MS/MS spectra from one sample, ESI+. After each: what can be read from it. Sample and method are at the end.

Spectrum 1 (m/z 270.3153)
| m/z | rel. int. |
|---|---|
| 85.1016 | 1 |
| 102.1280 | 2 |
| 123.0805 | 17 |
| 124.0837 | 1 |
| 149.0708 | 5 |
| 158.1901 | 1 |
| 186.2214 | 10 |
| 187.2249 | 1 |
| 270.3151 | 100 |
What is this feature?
Composition C18H40N+; not identified further. RT = 5.2 min

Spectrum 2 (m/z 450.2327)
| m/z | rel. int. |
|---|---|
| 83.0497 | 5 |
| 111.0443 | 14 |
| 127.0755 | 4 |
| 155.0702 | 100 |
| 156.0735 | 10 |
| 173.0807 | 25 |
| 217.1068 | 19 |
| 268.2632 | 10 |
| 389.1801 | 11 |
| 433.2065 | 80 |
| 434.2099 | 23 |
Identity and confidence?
Likely 1,4,7,14,17,20-hexaoxacyclohexacosane-8,13,21,26-tetrone, O=C1CCCCC(=O)OCCOCCOC(=O)CCCCC(=O)OCCOCCO1 (C20H32O10, [M+NH4]+). RT = 5.3 min.
Ranked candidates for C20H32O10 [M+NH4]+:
  1,4,7,14,17,20-hexaoxacyclohexacosane-8,13,21,26-tetrone, O=C1CCCCC(=O)OCCOCCOC(=O)CCCCC(=O)OCCOCCO1 (74%)
  something else (26%)
Peaks:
  83.0497 C5H7O+
  111.0443 C6H7O2+
  127.0755 C7H11O2+
  217.1068 C10H17O5+
  389.1801 C18H29O9+ (loss of C2H7NO)
  433.2065 C20H33O10+ (loss of NH3)

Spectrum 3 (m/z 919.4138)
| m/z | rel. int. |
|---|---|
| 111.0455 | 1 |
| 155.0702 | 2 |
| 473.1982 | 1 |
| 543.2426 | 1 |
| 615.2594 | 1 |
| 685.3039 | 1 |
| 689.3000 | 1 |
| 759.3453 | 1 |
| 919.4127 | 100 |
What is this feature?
Ion C41H68NaO21+, likely [M+Na]+ of C41H68O21; structure open. This ion alone may not settle the call. RT = 5.2 min

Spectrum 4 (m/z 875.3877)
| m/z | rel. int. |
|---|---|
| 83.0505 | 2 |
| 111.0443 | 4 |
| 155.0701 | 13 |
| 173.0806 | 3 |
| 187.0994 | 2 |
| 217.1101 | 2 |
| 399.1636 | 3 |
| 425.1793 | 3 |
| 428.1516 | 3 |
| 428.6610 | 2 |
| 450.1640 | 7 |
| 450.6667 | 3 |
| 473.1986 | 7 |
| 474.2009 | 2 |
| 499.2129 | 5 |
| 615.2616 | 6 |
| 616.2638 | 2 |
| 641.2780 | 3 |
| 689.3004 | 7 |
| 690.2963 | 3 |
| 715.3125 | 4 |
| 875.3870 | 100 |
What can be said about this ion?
Best ion formula, uncertain: C39H64NaO20+. RT = 5.3 min.
Peaks:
  111.0443 C6H7O2+
  499.2129 C22H36NaO11+
  615.2616 C27H44NaO14+
  715.3125 C32H52NaO16+
  875.3870 C39H64NaO20+ (precursor)

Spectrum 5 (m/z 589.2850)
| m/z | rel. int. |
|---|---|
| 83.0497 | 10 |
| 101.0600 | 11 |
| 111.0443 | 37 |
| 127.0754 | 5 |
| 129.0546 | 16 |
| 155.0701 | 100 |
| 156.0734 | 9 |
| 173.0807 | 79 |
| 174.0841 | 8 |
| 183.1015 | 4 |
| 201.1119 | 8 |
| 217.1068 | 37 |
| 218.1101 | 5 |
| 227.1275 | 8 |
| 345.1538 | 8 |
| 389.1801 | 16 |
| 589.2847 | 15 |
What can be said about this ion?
Best ion formula, uncertain: C28H45O13+. RT = 5.3 min.
Peaks:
  83.0497 C5H7O+
  101.0600 C5H9O2+
  111.0443 C6H7O2+
  127.0754 C7H11O2+
  129.0546 C6H9O3+
  183.1015 C10H15O3+
  201.1119 C10H17O4+
  217.1068 C10H17O5+
  227.1275 C12H19O4+
  345.1538 C16H25O8+
  389.1801 C18H29O9+
  589.2847 C28H45O13+ (precursor)

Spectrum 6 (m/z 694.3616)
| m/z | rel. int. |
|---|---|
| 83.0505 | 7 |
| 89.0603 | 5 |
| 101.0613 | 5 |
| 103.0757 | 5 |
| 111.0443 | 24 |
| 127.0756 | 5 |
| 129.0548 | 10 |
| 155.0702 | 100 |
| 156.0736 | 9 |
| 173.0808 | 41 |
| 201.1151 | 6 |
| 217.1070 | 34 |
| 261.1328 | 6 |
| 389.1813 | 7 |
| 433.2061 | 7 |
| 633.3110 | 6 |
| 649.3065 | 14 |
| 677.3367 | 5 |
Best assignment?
Neutral losses: C2H7N to 649.3065. Formula candidates: C32H56NO15+ (score 0.32, explains 85%). RT = 5.3 min

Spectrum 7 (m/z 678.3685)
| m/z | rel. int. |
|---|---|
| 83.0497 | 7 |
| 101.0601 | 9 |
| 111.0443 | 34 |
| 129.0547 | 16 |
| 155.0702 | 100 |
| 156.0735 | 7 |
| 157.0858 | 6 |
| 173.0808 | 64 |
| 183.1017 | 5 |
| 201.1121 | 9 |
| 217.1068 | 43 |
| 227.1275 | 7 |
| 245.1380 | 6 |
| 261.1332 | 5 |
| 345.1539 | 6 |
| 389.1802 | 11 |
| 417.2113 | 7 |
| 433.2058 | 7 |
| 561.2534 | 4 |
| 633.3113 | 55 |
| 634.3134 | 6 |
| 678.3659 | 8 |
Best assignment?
Neutral losses: C2H7N to 633.3113. By mass alone: 83.0497 C5H7O+. Formula candidates: C32H56NO14+ (score 0.44, explains 94%). RT = 5.3 min

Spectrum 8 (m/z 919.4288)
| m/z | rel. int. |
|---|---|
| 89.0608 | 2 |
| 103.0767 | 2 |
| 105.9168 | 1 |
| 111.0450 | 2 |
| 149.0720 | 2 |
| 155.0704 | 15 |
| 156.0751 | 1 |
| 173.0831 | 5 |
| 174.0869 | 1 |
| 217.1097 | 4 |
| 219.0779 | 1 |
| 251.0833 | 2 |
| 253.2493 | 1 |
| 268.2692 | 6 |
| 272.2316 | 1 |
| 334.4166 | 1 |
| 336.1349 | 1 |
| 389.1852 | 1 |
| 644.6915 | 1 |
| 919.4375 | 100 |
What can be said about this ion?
By mass alone: 111.0450 C6H7O2+, 103.0767 C5H11O2+, 89.0608 C4H9O2+. RT = 5.3 min

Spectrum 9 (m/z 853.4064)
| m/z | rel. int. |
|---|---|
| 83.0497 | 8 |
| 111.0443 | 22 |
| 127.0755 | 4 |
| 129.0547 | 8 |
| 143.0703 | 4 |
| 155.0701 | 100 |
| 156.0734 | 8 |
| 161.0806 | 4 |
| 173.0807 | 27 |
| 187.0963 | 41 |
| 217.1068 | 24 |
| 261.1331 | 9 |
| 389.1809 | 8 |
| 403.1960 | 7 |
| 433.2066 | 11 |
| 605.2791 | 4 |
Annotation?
Best ion formula, uncertain: C39H65O20+. RT = 5.3 min.
Ranked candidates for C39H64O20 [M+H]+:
  COC(=O)CCCCC(=O)OCCOCCOC(=O)CCCCC(=O)OCCOCCOC(=O)CCCCC(=O)OCCOCCOC(=O)CCCCC(=O)OCCO (in silico) (11%)
  something else (89%)
Peaks:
  83.0497 C5H7O+
  111.0443 C6H7O2+
  127.0755 C7H11O2+
  129.0547 C6H9O3+
  143.0703 C7H11O3+
  161.0806 C7H13O4+
  187.0963 C9H15O4+
  217.1068 C10H17O5+
  261.1331 C12H21O6+
  389.1809 C18H29O9+
  403.1960 C19H31O9+
  433.2066 C20H33O10+
  605.2791 C28H45O14+

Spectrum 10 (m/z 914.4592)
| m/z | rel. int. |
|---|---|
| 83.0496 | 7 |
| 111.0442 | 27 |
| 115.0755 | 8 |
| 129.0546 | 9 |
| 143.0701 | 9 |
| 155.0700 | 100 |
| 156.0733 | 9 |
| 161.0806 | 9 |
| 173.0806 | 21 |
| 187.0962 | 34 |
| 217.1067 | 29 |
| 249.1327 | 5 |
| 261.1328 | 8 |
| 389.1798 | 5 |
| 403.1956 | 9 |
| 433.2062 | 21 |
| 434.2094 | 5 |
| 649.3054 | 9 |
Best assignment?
Ion C41H72NO21+, likely [M+NH4]+ of C41H68O21; structure open. RT = 5.2 min.
Peaks:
  83.0496 C5H7O+
  111.0442 C6H7O2+
  115.0755 C6H11O2+
  129.0546 C6H9O3+
  143.0701 C7H11O3+
  161.0806 C7H13O4+
  187.0962 C9H15O4+
  217.1067 C10H17O5+
  249.1327 C11H21O6+
  261.1328 C12H21O6+
  389.1798 C18H29O9+
  403.1956 C19H31O9+
  433.2062 C20H33O10+
  649.3054 C30H49O15+

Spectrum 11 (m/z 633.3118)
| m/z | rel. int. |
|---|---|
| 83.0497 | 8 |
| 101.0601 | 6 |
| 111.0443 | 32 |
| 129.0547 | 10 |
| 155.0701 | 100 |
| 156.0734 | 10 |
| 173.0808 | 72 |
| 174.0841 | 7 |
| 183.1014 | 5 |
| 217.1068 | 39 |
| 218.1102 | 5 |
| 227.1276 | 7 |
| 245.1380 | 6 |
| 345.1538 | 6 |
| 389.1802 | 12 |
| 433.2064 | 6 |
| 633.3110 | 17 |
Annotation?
Best ion formula, uncertain: C30H49O14+. RT = 5.3 min.
Peaks:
  83.0497 C5H7O+
  101.0601 C5H9O2+
  111.0443 C6H7O2+
  129.0547 C6H9O3+
  183.1014 C10H15O3+
  217.1068 C10H17O5+
  227.1276 C12H19O4+
  245.1380 C12H21O5+
  345.1538 C16H25O8+
  389.1802 C18H29O9+
  433.2064 C20H33O10+
  633.3110 C30H49O14+ (precursor)

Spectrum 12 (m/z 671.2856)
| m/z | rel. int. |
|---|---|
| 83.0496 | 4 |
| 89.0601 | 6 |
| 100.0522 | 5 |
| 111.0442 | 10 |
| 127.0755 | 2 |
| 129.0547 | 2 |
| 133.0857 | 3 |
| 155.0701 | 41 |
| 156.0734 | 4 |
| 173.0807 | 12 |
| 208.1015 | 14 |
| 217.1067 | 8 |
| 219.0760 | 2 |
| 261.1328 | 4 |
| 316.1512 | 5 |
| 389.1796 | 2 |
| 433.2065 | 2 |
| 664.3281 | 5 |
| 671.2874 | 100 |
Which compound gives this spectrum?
Ion C30H48NaO15+, likely [M+Na]+ of C30H48O15; structure open. This ion alone may not settle the call. RT = 5.4 min.
Peaks:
  83.0496 C5H7O+
  89.0601 C4H9O2+
  111.0442 C6H7O2+
  127.0755 C7H11O2+
  129.0547 C6H9O3+
  217.1067 C10H17O5+
  671.2874 C30H48NaO15+ (precursor)

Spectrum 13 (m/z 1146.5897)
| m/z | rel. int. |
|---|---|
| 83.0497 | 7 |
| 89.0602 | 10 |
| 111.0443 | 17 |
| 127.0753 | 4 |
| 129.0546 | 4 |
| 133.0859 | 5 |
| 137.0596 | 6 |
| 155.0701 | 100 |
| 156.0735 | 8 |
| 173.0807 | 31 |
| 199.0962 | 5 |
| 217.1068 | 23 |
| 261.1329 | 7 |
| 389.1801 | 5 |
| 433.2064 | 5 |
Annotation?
Best ion formula, uncertain: C52H92NO26+. This ion alone may not settle the call. RT = 5.4 min.
Peaks:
  83.0497 C5H7O+
  89.0602 C4H9O2+
  111.0443 C6H7O2+
  127.0753 C7H11O2+
  129.0546 C6H9O3+
  137.0596 C8H9O2+
  199.0962 C10H15O4+
  217.1068 C10H17O5+
  261.1329 C12H21O6+
  389.1801 C18H29O9+
  433.2064 C20H33O10+

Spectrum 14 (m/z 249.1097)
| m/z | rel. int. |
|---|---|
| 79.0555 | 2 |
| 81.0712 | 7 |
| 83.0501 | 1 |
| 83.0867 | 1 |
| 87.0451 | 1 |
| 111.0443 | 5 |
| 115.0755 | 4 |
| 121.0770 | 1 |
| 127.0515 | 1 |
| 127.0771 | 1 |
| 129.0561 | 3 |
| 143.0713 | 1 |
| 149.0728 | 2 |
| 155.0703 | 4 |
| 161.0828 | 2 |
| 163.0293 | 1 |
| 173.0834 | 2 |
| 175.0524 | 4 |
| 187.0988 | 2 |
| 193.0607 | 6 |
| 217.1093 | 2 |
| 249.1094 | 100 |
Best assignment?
Best ion formula, uncertain: C12H18NaO4+. This scan alone may not settle the call. RT = 5.3 min

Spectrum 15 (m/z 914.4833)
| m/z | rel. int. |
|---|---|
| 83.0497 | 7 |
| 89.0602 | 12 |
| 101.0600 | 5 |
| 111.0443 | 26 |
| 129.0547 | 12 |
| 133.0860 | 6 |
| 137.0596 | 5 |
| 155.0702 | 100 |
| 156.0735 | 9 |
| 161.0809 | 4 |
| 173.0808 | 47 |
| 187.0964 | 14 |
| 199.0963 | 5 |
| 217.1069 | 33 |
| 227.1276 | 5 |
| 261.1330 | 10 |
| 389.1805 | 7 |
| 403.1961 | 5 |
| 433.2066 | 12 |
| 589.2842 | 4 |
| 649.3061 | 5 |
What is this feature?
By mass alone: 89.0602 C4H9O2+, 83.0497 C5H7O+. RT = 5.3 min

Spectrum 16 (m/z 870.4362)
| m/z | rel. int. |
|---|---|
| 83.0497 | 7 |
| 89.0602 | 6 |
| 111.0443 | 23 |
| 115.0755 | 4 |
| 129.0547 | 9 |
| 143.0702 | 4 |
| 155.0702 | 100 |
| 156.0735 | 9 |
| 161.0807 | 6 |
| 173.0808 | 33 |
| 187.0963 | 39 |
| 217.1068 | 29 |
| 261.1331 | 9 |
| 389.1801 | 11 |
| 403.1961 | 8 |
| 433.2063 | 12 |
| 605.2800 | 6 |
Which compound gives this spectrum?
Ion C39H68NO20+, likely [M+NH4]+ of C39H64O20; structure open. RT = 5.3 min.
Ranked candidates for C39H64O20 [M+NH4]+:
  COC(=O)CCCCC(=O)OCCOCCOC(=O)CCCCC(=O)OCCOCCOC(=O)CCCCC(=O)OCCOCCOC(=O)CCCCC(=O)OCCO (in silico) (13%)
  something else (87%)
Peaks:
  83.0497 C5H7O+
  89.0602 C4H9O2+
  111.0443 C6H7O2+
  115.0755 C6H11O2+
  129.0547 C6H9O3+
  143.0702 C7H11O3+
  161.0807 C7H13O4+
  187.0963 C9H15O4+
  217.1068 C10H17O5+
  261.1331 C12H21O6+
  389.1801 C18H29O9+
  403.1961 C19H31O9+
  433.2063 C20H33O10+
  605.2800 C28H45O14+

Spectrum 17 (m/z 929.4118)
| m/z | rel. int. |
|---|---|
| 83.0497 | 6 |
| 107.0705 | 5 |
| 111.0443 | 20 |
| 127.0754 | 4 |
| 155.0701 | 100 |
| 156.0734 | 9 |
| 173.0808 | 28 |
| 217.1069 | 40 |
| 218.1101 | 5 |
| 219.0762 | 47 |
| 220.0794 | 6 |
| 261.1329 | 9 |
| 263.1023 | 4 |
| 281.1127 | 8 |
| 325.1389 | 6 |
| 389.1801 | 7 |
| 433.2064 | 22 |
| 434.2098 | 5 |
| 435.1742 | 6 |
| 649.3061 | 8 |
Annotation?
By mass alone: 107.0705 C4H11O3+, 83.0497 C5H7O+. RT = 5.3 min

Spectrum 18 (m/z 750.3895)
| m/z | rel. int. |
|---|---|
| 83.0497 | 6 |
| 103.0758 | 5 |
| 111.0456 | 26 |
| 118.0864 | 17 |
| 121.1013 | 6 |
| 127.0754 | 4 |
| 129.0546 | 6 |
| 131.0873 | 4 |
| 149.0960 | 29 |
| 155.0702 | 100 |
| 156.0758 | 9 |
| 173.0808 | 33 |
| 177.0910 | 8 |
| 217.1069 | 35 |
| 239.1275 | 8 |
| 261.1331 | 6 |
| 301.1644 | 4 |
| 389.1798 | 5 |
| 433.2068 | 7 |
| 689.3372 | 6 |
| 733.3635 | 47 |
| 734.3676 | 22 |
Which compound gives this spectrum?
Neutral losses: NH3 to 733.3635. By mass alone: 121.1013 C9H13+, 118.0864 C5H12NO2+, 83.0497 C5H7O+. RT = 5.3 min

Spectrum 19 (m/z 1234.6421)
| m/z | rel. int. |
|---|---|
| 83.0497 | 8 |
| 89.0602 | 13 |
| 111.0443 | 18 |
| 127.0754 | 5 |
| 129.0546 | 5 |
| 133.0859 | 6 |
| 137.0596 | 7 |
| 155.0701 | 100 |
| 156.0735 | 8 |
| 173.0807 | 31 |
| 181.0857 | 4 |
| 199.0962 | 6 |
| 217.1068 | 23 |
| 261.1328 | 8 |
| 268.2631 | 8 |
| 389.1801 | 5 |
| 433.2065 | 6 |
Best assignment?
Best ion formula, uncertain: C56H100NO28+. This ion alone may not settle the call. RT = 5.4 min.
Peaks:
  83.0497 C5H7O+
  89.0602 C4H9O2+
  111.0443 C6H7O2+
  127.0754 C7H11O2+
  129.0546 C6H9O3+
  137.0596 C8H9O2+
  181.0857 C10H13O3+
  199.0962 C10H15O4+
  217.1068 C10H17O5+
  261.1328 C12H21O6+
  268.2631 C17H34NO+
  389.1801 C18H29O9+
  433.2065 C20H33O10+

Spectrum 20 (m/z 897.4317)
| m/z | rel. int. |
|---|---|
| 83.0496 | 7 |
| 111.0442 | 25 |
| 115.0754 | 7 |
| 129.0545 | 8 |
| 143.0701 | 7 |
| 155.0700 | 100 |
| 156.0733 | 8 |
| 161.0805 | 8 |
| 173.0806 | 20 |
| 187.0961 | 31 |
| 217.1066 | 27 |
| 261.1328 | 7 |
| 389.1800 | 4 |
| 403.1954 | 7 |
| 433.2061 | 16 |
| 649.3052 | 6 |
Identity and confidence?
Best ion formula, uncertain: C41H69O21+. This ion alone may not settle the call. RT = 5.2 min.
Peaks:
  83.0496 C5H7O+
  111.0442 C6H7O2+
  115.0754 C6H11O2+
  129.0545 C6H9O3+
  143.0701 C7H11O3+
  161.0805 C7H13O4+
  187.0961 C9H15O4+
  217.1066 C10H17O5+
  261.1328 C12H21O6+
  389.1800 C18H29O9+
  403.1954 C19H31O9+
  433.2061 C20H33O10+
  649.3052 C30H49O15+

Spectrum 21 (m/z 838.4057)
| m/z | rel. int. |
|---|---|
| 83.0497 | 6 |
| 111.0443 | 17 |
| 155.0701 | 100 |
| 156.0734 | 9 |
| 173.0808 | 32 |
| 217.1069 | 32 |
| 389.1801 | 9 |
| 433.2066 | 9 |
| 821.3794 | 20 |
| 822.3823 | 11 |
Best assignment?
Ion C38H64NO19+, likely [M+NH4]+ of C38H60O19; structure open. RT = 5.4 min.
Peaks:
  83.0497 C5H7O+
  111.0443 C6H7O2+
  217.1069 C10H17O5+
  389.1801 C18H29O9+
  433.2066 C20H33O10+
  821.3794 C38H61O19+ (loss of NH3)
  822.3823 C37H60NO19+ (loss of CH4)

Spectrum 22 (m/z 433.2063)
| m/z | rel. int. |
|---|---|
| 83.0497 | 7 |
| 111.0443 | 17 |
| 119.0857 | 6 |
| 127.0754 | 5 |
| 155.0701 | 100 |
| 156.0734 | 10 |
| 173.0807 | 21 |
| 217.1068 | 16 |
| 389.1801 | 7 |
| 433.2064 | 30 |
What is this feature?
[M+H]+ of C20H32O10; best candidate, uncertain: 1,4,7,14,17,20-hexaoxacyclohexacosane-8,13,21,26-tetrone, O=C1CCCCC(=O)OCCOCCOC(=O)CCCCC(=O)OCCOCCO1. Likely class: Carboxylic acids and derivatives. RT = 5.4 min.
Ranked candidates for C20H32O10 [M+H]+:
  1,4,7,14,17,20-hexaoxacyclohexacosane-8,13,21,26-tetrone, O=C1CCCCC(=O)OCCOCCOC(=O)CCCCC(=O)OCCOCCO1 (67%)
  something else (33%)
Peaks:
  83.0497 C5H7O+
  111.0443 C6H7O2+
  119.0857 C9H11+
  127.0754 C7H11O2+
  217.1068 C10H17O5+
  389.1801 C18H29O9+ (loss of C2H4O)
  433.2064 C20H33O10+ (precursor)

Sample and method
Species: Homo sapiens
Mass spectrometer: Q Exactive
Study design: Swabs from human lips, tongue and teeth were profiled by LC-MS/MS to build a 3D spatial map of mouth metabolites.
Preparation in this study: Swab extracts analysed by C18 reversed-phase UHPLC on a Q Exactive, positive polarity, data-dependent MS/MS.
Method: C18 RP-UHPLC, Q Exactive, positive mode
Material: mouth swab
Project: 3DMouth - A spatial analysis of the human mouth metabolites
